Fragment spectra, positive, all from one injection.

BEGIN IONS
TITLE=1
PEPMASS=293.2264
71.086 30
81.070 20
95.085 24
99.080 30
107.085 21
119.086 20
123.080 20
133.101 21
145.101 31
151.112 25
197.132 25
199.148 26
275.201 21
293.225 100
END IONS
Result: Ion formula probably C22H29+. Possibly formed in the source. (p = 0.70). It comes off at 247 s.

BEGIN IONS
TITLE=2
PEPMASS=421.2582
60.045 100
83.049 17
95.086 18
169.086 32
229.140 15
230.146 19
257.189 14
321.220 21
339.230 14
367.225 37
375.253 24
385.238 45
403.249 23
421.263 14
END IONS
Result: Mass differences fit 2 H2O to 385.238, CH2O2 to 375.253. Ion formula C24H37O6+; adduct and structure open. (p = 0.94). It comes off at 223 s.

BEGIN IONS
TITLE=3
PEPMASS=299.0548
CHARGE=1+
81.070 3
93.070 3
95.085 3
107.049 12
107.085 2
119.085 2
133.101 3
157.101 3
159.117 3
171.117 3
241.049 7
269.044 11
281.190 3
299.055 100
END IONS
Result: Mass differences fit CH2O to 269.044. Ion formula probably C16H11O6+. It comes off at 251 s.

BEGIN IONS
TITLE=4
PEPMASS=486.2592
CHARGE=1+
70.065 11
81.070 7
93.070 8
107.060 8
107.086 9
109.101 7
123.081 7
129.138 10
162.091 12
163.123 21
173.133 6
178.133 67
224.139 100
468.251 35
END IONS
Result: Ion formula probably C26H36N3O6+. (p = 0.74). It comes off at 227 s.

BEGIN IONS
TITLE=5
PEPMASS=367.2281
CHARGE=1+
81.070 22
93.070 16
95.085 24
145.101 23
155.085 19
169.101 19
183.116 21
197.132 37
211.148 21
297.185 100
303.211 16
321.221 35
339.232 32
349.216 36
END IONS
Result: Small ions: 145.101 C11H13+, 95.085 C7H11+, 81.070 C6H9+. It comes off at 241 s.

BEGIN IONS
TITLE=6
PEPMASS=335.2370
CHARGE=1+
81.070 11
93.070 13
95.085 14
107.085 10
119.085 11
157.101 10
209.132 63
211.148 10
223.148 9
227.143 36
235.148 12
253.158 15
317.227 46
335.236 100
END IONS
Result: Mass differences fit H2O to 317.227. Ion formula probably C24H31O+. Possibly formed in the source. (p = 0.85). It comes off at 238 s.

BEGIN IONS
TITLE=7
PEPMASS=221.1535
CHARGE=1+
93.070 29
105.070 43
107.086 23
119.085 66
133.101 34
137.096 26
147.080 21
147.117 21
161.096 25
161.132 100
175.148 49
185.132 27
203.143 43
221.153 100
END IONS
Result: Mass differences fit H2O to 203.143, 2 H2O to 185.132, CH2O2 to 175.148, C2H4O2 to 161.132. Fragments: 203.143 C14H19O+, 175.148 C13H19+, 161.132 C12H17+, 119.085 C9H11+, 105.070 C8H9+, 93.070 C7H9+. A weak lead: FA 14:3;O, C14H22O3, [M+H-H2O]+. (p = 0.55). It comes off at 233 s.

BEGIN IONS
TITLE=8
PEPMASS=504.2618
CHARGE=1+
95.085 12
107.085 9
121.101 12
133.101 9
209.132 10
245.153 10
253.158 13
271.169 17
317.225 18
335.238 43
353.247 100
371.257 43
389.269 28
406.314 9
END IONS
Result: Ion C24H42NO8S+, likely [M+NH4]+ of C24H38O8S; structure open. It comes off at 241 s.

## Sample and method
Source given for the study: environmental samples
Instrument: Q Exactive
Run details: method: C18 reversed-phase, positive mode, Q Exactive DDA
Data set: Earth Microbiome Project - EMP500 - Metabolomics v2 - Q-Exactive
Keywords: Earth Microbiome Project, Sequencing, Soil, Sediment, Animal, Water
